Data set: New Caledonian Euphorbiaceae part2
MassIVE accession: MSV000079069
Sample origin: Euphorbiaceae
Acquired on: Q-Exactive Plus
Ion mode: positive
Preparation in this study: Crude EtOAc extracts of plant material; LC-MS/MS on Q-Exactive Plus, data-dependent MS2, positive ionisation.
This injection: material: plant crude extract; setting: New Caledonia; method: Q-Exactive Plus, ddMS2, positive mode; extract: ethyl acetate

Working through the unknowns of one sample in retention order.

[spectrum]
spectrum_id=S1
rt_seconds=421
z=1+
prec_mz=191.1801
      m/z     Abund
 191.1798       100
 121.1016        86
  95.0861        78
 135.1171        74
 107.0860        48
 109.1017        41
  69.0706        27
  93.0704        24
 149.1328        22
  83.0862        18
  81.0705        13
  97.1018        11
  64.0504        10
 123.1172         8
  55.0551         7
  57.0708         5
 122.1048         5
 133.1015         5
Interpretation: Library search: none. No confident formula. Fragments with one fitting formula: 149.1328 C11H17+, 109.1017 C8H13+, 107.0860 C8H11+, 97.1018 C7H13+, 95.0861 C7H11+, 93.0704 C7H9+, 83.0862 C6H11+, 81.0705 C6H9+, 69.0706 C5H9+, 57.0708 C4H9+, 55.0551 C4H7+.

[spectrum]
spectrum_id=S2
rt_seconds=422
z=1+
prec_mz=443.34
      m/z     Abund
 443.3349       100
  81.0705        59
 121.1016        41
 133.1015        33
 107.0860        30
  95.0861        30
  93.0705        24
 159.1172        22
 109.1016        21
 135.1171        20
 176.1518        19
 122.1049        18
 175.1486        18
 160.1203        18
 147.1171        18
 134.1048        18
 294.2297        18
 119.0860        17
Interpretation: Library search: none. No confident formula. Fragments with one fitting formula: 159.1172 C12H15+, 119.0860 C9H11+, 109.1016 C8H13+, 107.0860 C8H11+, 95.0861 C7H11+, 93.0705 C7H9+, 81.0705 C6H9+.

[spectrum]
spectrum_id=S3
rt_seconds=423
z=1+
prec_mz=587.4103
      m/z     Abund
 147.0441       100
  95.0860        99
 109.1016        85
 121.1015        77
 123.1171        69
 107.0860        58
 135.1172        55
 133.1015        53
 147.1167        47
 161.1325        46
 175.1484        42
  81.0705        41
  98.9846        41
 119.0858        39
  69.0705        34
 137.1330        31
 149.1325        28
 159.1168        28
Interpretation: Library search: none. No confident formula. Fragments with one fitting formula: 161.1325 C12H17+, 159.1168 C12H15+, 149.1325 C11H17+, 137.1330 C10H17+, 119.0858 C9H11+, 109.1016 C8H13+, 107.0860 C8H11+, 95.0860 C7H11+, 81.0705 C6H9+, 69.0705 C5H9+.

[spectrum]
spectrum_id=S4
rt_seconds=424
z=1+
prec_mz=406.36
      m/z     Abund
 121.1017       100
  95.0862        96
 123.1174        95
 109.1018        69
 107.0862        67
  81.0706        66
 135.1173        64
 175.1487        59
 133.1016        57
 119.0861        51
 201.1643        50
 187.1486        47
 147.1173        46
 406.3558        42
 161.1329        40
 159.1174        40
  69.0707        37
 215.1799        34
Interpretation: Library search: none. No confident formula. Fragments with one fitting formula: 161.1329 C12H17+, 159.1174 C12H15+, 119.0861 C9H11+, 109.1018 C8H13+, 107.0862 C8H11+, 95.0862 C7H11+, 81.0706 C6H9+, 69.0707 C5H9+.

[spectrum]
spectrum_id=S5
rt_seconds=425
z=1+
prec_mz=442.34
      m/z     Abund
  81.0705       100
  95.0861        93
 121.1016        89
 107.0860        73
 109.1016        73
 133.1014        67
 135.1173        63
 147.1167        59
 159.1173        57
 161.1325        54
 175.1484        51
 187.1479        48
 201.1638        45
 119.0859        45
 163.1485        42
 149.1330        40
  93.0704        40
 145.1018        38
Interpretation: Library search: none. No confident formula. Fragments with one fitting formula: 163.1485 C12H19+, 161.1325 C12H17+, 159.1173 C12H15+, 149.1330 C11H17+, 119.0859 C9H11+, 109.1016 C8H13+, 107.0860 C8H11+, 95.0861 C7H11+, 93.0704 C7H9+, 81.0705 C6H9+.

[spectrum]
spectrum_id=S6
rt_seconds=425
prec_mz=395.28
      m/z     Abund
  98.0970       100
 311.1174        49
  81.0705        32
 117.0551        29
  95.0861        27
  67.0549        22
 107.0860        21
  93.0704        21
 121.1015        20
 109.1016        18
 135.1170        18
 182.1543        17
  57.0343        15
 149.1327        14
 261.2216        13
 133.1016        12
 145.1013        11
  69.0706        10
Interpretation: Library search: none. No confident formula. Fragments with one fitting formula: 149.1327 C11H17+, 117.0551 C5H9O3+, 109.1016 C8H13+, 107.0860 C8H11+, 98.0970 C6H12N+, 95.0861 C7H11+, 93.0704 C7H9+, 81.0705 C6H9+, 69.0706 C5H9+, 67.0549 C5H7+, 57.0343 C3H5O+.

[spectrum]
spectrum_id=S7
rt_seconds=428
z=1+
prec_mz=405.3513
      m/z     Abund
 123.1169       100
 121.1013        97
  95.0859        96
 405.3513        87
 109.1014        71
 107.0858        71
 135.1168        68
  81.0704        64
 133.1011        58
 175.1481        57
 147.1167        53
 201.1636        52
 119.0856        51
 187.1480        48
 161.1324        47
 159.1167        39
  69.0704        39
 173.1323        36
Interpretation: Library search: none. No confident formula. Fragments with one fitting formula: 173.1323 C13H17+, 161.1324 C12H17+, 159.1167 C12H15+, 119.0856 C9H11+, 109.1014 C8H13+, 107.0858 C8H11+, 95.0859 C7H11+, 81.0704 C6H9+, 69.0704 C5H9+.

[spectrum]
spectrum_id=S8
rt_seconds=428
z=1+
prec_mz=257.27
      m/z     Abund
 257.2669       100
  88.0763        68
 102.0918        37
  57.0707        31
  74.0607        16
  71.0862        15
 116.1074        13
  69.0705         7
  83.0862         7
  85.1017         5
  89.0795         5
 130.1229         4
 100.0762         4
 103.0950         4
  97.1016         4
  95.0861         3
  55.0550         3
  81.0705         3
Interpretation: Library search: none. No confident formula. Fragments with one fitting formula: 57.0707 C4H9+.

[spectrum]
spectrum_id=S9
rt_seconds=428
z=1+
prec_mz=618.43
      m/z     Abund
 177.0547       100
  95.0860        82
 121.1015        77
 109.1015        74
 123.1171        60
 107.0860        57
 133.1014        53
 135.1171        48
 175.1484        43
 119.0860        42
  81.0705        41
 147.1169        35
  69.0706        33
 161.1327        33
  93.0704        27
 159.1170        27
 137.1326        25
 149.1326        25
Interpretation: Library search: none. No confident formula. Fragments with one fitting formula: 161.1327 C12H17+, 159.1170 C12H15+, 149.1326 C11H17+, 137.1326 C10H17+, 119.0860 C9H11+, 109.1015 C8H13+, 107.0860 C8H11+, 95.0860 C7H11+, 93.0704 C7H9+, 81.0705 C6H9+, 69.0706 C5H9+.

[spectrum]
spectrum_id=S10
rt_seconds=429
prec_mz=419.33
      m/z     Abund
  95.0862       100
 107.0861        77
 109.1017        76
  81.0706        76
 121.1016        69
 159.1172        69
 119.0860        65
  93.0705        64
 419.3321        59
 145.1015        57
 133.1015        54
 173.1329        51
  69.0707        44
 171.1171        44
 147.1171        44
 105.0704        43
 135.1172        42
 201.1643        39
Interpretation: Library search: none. No confident formula. Fragments with one fitting formula: 173.1329 C13H17+, 171.1171 C13H15+, 159.1172 C12H15+, 119.0860 C9H11+, 109.1017 C8H13+, 107.0861 C8H11+, 105.0704 C8H9+, 95.0862 C7H11+, 93.0705 C7H9+, 81.0706 C6H9+, 69.0707 C5H9+.

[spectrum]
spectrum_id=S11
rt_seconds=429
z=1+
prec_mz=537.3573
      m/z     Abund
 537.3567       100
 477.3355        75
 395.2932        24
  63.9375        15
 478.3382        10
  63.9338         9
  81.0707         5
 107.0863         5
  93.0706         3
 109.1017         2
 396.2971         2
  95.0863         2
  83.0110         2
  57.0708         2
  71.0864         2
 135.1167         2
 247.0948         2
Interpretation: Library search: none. No confident formula. Fragments with one fitting formula: 107.0863 C8H11+, 81.0707 C6H9+.

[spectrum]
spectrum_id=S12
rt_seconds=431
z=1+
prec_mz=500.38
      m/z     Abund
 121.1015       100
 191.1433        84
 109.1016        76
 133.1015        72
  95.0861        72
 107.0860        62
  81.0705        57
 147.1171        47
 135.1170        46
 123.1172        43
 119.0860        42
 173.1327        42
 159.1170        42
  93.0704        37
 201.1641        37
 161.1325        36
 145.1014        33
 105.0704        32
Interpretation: Composition C32H51O4+; not identified further. Class: Prenol lipids. What was isolated is the M+1 isotope of that ion. Confidence 0.94.

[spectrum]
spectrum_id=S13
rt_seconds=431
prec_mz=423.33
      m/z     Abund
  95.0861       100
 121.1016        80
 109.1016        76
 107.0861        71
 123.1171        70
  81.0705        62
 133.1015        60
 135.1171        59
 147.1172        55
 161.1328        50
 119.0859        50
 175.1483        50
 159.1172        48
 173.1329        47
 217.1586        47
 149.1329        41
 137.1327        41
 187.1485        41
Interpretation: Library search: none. No confident formula. Fragments with one fitting formula: 173.1329 C13H17+, 161.1328 C12H17+, 159.1172 C12H15+, 149.1329 C11H17+, 137.1327 C10H17+, 119.0859 C9H11+, 109.1016 C8H13+, 107.0861 C8H11+, 95.0861 C7H11+, 81.0705 C6H9+.

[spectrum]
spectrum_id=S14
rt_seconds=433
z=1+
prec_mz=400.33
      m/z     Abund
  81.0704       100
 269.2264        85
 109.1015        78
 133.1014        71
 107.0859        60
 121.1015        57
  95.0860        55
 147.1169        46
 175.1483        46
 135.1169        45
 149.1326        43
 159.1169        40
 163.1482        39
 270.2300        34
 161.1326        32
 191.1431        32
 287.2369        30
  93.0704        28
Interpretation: Ion formula probably C27H43O2+. What was isolated is the M+1 isotope of that ion. Confidence 0.58.

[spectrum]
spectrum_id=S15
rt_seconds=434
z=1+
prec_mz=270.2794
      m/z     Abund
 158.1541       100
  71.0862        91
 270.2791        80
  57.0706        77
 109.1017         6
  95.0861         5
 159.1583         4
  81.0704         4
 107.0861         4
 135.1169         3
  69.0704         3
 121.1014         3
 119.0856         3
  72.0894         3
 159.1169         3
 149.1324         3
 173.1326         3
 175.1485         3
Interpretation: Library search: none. No confident formula. Fragments with one fitting formula: 71.0862 C5H11+, 57.0706 C4H9+.

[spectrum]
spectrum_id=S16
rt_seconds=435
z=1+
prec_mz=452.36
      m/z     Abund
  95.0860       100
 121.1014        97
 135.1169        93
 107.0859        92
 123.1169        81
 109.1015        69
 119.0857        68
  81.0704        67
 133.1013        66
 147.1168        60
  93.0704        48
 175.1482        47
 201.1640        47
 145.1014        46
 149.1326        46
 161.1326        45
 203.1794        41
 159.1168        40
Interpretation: Tentatively methyl betulonate, C=C(C)C1CCC2(C(=O)OC)CCC3(C)C(CCC4C5(C)CCC(=O)C(C)(C)C5CCC43C)C12 (C31H48O3, [M+H-H2O]+). What was isolated is the M+1 isotope of that ion. Confidence 0.51.

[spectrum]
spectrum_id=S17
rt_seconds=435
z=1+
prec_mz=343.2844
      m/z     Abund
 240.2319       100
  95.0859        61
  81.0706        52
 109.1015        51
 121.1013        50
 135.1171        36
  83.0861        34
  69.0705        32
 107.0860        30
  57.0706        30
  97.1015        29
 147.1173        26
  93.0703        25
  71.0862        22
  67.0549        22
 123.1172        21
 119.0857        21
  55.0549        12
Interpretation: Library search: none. No confident formula. Fragments with one fitting formula: 119.0857 C9H11+, 109.1015 C8H13+, 107.0860 C8H11+, 97.1015 C7H13+, 95.0859 C7H11+, 93.0703 C7H9+, 83.0861 C6H11+, 81.0706 C6H9+, 71.0862 C5H11+, 69.0705 C5H9+, 67.0549 C5H7+, 57.0706 C4H9+, 55.0549 C4H7+.

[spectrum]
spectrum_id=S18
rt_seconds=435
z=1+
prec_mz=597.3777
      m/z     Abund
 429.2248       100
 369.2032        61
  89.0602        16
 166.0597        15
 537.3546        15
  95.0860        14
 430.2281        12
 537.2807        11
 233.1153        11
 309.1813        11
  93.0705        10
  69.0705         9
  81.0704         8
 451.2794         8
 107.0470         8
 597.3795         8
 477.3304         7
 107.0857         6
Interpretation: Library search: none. No confident formula. Fragments with one fitting formula: 107.0857 C8H11+, 95.0860 C7H11+, 93.0705 C7H9+, 89.0602 C4H9O2+, 81.0704 C6H9+, 69.0705 C5H9+.

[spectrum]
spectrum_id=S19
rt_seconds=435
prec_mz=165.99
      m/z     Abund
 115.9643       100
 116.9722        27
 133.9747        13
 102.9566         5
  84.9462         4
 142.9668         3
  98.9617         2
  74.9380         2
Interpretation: Reads as inorganic or metal-containing ion. Confidence 0.80.

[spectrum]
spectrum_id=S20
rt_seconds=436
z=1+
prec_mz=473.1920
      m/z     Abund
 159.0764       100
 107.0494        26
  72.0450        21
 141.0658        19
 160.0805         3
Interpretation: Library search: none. No confident formula. Fragments with one fitting formula: 159.0764 C6H11N2O3+, 141.0658 C6H9N2O2+, 107.0494 C7H7O+, 72.0450 C3H6NO+.

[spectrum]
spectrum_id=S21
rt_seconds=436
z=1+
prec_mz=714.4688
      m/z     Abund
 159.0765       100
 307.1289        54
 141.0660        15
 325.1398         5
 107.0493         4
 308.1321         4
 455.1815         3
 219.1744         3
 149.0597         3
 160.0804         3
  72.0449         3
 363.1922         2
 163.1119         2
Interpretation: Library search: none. No confident formula. Fragments with one fitting formula: 159.0765 C6H11N2O3+, 141.0660 C6H9N2O2+.

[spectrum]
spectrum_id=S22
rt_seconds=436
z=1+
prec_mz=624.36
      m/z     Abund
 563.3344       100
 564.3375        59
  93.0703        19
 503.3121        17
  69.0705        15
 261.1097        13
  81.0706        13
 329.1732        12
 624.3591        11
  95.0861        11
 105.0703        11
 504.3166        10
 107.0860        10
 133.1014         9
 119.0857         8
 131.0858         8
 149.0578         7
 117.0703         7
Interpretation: Ion formula probably C35H52NaO8+. What was isolated is the M+1 isotope of that ion. Confidence 0.77.

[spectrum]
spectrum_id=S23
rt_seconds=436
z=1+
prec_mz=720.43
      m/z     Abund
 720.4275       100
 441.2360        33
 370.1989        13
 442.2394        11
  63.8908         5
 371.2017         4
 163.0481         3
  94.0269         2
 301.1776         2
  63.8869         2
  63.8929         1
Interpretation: [M+Na]+ of C40H60N2O8; a weak lead is Antioxidant 697, CC(C)(C)c1cc(CCC(=O)OCCNC(=O)C(=O)NCCOC(=O)CCc2cc(C(C)(C)C)c(O)c(C(C)(C)C)c2)cc(C(C)(C)C)c1O or something close to it. What was isolated is the M+1 isotope of that ion. Confidence 0.54.

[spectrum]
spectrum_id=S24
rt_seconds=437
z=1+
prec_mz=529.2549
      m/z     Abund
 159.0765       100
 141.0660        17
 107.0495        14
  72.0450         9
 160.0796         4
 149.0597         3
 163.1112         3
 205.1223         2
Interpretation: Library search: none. No confident formula. Fragments with one fitting formula: 159.0765 C6H11N2O3+, 141.0660 C6H9N2O2+, 107.0495 C7H7O+, 72.0450 C3H6NO+.

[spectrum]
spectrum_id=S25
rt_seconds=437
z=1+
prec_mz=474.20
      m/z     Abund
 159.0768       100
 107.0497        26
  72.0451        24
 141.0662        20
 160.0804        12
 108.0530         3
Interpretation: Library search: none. No confident formula. Fragments with one fitting formula: 159.0768 C6H11N2O3+, 141.0662 C6H9N2O2+, 107.0497 C7H7O+, 72.0451 C3H6NO+.
